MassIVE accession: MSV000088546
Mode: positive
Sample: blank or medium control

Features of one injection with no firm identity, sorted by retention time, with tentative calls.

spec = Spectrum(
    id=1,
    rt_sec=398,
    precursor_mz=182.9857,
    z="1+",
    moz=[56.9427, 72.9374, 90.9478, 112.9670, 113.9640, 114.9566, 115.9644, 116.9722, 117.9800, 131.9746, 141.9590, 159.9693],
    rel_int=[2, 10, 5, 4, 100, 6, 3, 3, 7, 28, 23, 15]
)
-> Likely inorganic or metal-containing ion. Estimated probability 0.80.

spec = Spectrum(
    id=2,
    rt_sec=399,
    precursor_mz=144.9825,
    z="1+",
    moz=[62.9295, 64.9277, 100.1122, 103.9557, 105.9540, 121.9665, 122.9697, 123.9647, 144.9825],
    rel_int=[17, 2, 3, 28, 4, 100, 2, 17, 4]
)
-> Likely inorganic or metal-containing ion. Estimated probability 0.80.

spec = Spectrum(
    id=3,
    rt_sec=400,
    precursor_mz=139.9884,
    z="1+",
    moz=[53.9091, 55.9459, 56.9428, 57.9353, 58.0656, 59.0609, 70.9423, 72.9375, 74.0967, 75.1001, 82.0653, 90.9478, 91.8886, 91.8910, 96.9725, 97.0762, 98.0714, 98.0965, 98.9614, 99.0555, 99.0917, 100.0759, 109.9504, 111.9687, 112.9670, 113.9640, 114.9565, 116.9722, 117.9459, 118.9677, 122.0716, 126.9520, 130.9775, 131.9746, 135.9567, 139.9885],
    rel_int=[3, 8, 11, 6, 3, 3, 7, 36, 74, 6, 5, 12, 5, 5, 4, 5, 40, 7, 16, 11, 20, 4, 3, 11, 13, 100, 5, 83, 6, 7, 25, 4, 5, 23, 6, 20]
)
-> Likely inorganic or metal-containing ion. This scan alone may not settle the call. Estimated probability 0.78.

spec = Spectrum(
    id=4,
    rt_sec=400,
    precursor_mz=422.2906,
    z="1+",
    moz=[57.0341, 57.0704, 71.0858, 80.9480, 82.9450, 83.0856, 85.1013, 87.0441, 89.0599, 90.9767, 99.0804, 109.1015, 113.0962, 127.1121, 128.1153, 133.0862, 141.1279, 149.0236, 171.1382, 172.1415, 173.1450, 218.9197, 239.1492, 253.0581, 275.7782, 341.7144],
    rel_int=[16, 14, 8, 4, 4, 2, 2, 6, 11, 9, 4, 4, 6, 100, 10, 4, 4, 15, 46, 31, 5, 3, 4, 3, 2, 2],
    assignment=["C3H5O+", "C4H9+", "C5H11+", "", "", "", "", "C4H7O2+", "", "", "", "", "C7H13O+", "C8H15O+", "", "", "", "C8H5O3+", "C10H19O2+", "", "", "", "", "", "", ""]
)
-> Best ion formula, uncertain: C24H40NO5+. Estimated probability 0.51.

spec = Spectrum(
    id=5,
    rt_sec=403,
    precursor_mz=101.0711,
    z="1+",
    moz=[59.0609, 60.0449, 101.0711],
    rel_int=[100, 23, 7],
    assignment=["C2H7N2+ loss of C2H2O", "C2H6NO+ loss of C2H3N", "C4H9N2O+ (precursor)"]
)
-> Ion C4H9N2O+, likely [M+H]+ of C4H8N2O; structure open. Estimated probability 0.82.
Possible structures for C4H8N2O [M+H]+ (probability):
- N-(1-aminoethylidene)acetamide, CC(=O)N=C(C)N: 20%
- N-(methyliminomethyl)acetamide, CN=CNC(C)=O: 5%
- not listed: 75%

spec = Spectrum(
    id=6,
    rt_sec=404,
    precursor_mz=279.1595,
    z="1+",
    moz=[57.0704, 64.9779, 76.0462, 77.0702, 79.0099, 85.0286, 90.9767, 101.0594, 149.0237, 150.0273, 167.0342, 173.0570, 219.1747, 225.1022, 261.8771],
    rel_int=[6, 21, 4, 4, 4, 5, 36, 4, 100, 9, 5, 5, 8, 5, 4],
    assignment=["C4H9+", "", "", "", "", "C4H5O2+ loss of C12H18O2", "", "", "C8H5O3+ loss of C8H18O", "", "C8H7O4+ loss of C8H16", "", "", "", ""]
)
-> Ion C16H23O4+, likely [M+H]+ of C16H22O4; structure open. Estimated probability 0.87.
Possible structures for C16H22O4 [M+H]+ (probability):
- Octyl hydrogen phthalate, CCCCCCCCOC(=O)c1ccccc1C(=O)O: 21%
- Diisobutyl phthalate, CC(C)COC(=O)c1ccccc1C(=O)OCC(C)C: 10%
- MEHP, CCCCC(CC)COC(=O)c1ccccc1C(=O)O: 6%
- Dibutyl phthalate, CCCCOC(=O)c1ccccc1C(=O)OCCCC: 6%
- not listed: 57%

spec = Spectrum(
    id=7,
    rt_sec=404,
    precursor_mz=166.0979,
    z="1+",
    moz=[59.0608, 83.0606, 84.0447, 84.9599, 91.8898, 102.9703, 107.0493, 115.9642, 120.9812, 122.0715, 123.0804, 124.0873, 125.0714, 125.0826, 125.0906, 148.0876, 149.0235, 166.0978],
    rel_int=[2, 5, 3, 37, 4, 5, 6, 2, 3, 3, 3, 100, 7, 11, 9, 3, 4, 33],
    assignment=["", "C4H7N2+ loss of C4H5NO", "", "", "", "", "C7H7O+ loss of CH5N3", "", "", "", "", "C6H10N3+ loss of C2H2O", "C6H9N2O+ loss of C2H3N", "", "", "", "", "C8H12N3O+ (precursor)"]
)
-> Ion C8H12N3O+, likely [M+H]+ of C8H11N3O; structure open. Estimated probability 0.85.
Possible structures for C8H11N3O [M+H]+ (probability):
- N-(2,4-diaminophenyl)acetamide, CC(=O)Nc1ccc(N)cc1N: 8%
- CC(=O)Nc1cnc(C)nc1C (in silico): 5%
- N-(2,5-dimethylpyrimidin-4-yl)acetamide, CC(=O)Nc1nc(C)ncc1C (in silico): 3%
- not listed: 84%

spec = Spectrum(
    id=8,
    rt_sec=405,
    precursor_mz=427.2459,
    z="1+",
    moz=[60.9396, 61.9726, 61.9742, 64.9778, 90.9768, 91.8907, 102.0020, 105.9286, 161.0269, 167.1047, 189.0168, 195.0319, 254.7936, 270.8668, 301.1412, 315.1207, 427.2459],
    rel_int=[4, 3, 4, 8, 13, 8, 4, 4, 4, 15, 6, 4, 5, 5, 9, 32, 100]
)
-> Best ion formula, uncertain: C24H36NaO5+.

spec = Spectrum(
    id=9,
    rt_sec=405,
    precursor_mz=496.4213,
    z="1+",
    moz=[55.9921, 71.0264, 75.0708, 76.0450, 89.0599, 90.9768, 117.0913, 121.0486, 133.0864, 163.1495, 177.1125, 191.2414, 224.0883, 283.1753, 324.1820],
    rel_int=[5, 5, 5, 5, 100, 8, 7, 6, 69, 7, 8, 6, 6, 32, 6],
    assignment=["", "", "", "", "", "", "C6H13O2+", "", "", "C12H19+", "", "", "", "C12H27O7+", ""]
)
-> Ion C26H58NO7+, likely [M+NH4]+ of C26H54O7; structure open. Estimated probability 0.88.
Possible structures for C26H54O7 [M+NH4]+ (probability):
- 3,6,9,12,15,18-Hexaoxadotriacontan-1-ol, CCCCCCCCCCCCCCOCCOCCOCCOCCOCCOCCO: 30%
- CCCCCCCCCCCCC(C)OCCOCCOCCOCCOCCOCCO (in silico): 7%
- not listed: 63%

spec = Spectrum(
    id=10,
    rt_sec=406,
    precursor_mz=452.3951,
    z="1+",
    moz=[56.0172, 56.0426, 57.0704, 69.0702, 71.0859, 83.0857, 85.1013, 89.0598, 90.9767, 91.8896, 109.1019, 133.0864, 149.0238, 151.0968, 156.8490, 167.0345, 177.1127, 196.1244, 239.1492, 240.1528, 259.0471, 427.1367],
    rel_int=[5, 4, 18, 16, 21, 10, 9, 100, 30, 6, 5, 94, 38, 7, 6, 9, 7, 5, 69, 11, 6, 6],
    assignment=["", "", "C4H9+", "C5H9+", "C5H11+", "C6H11+", "C6H13+", "", "", "", "C8H13+", "", "", "C6H15O4+", "", "", "", "", "C10H23O6+", "", "", ""]
)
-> [M+NH4]+ of C24H50O6; probably CCCCCCCCCCCCCCOCCOCCOCCOCCOCCO or a near isomer. Estimated probability 0.71.
Possible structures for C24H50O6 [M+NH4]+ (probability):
- CCCCCCCCCCCCCCOCCOCCOCCOCCOCCO: 71%
- not listed: 29%

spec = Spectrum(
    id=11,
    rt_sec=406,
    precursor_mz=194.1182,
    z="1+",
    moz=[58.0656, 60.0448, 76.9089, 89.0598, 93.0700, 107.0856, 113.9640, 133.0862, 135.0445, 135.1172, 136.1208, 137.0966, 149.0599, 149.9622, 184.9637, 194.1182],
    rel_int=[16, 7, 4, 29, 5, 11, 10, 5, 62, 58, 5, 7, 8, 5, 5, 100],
    assignment=["C3H8N+ loss of C8H8O2", "C2H6NO+ loss of C9H10O", "", "", "C7H9+ loss of C4H7NO2", "C8H11+ loss of C3H5NO2", "", "", "C8H7O2+ loss of C3H9N", "C10H15+ loss of CHNO2", "", "C9H13O+ loss of C2H3NO", "C9H9O2+ loss of C2H7N", "", "", "C11H16NO2+ (precursor)"]
)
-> Best ion formula, uncertain: C11H16NO2+. Estimated probability 0.80.
Possible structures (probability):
- (3-carboxyphenyl)methyl-trimethylazanium, C[N+](C)(C)Cc1cccc(C(=O)O)c1 as [M]+: 30%
- (4-carboxyphenyl)methyl-trimethylazanium, C[N+](C)(C)Cc1ccc(C(=O)O)cc1 as [M]+: 17%
- 1,3-Benzodioxolylbutanamine, CCC(N)Cc1ccc2c(c1)OCO2 as [M+H]+: 7%
- not listed: 46%

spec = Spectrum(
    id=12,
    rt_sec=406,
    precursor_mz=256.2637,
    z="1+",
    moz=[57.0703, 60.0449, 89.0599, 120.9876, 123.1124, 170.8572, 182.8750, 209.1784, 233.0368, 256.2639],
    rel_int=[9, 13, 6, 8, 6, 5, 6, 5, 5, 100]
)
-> Ion C16H34NO+, likely [M+H]+ of C16H33NO; structure open.

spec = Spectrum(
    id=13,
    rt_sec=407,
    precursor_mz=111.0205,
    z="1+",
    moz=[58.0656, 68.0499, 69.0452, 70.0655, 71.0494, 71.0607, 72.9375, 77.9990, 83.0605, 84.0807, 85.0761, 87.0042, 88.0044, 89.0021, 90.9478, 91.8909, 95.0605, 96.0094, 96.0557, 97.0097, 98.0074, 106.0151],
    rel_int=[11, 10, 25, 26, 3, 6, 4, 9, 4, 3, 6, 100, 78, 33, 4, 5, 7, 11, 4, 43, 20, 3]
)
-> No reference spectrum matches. Formula: undetermined.

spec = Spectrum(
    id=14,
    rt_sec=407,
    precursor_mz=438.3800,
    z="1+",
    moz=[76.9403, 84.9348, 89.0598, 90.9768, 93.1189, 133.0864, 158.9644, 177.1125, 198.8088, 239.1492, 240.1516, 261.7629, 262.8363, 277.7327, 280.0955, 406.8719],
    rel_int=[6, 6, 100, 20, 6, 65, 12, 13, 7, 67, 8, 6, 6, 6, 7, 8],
    assignment=["", "", "", "", "", "", "", "", "", "C10H23O6+ loss of C13H29N", "", "", "", "", "", ""]
)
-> Ion C23H52NO6+, likely [M+NH4]+ of C23H48O6; structure open. Class: Organooxygen compounds. Estimated probability 0.87.
Possible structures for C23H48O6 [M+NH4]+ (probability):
- 2-[2-[2-[2-(2-tridecoxyethoxy)ethoxy]ethoxy]ethoxy]ethanol, CCCCCCCCCCCCCOCCOCCOCCOCCOCCO: 13%
- CCCCCCCCCCCC(C)OCCOCCOCCOCCOCCO (in silico): 8%
- CCCCCCCC(CCCCC)OCCOCCOCCOCCOCCO: 3%
- not listed: 76%

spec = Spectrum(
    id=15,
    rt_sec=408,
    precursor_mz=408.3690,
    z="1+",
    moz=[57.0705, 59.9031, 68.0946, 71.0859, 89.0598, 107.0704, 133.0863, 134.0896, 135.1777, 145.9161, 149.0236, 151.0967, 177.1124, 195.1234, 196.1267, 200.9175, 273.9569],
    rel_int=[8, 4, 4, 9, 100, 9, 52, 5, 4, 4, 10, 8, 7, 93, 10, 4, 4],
    assignment=["C4H9+", "", "", "C5H11+", "", "C4H11O3+", "", "", "", "", "", "C6H15O4+", "", "C8H19O5+", "", "", ""]
)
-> Tentatively 2-[2-[2-(2-tetradecoxyethoxy)ethoxy]ethoxy]ethanol, CCCCCCCCCCCCCCOCCOCCOCCOCCO or a related isomer (C22H46O5, [M+NH4]+). Estimated probability 0.63.
Possible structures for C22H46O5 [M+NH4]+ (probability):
- 2-[2-[2-(2-tetradecoxyethoxy)ethoxy]ethoxy]ethanol, CCCCCCCCCCCCCCOCCOCCOCCOCCO: 63%
- not listed: 37%

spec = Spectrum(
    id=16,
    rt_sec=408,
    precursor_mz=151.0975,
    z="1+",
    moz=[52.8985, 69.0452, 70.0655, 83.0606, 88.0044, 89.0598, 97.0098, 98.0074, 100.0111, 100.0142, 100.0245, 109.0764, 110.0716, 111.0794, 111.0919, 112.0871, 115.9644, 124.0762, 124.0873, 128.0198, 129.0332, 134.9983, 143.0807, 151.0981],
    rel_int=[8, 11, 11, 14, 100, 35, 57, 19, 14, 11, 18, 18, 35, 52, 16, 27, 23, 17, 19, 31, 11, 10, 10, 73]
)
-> Best ion formula, uncertain: C7H11N4+. This scan alone may not settle the call.
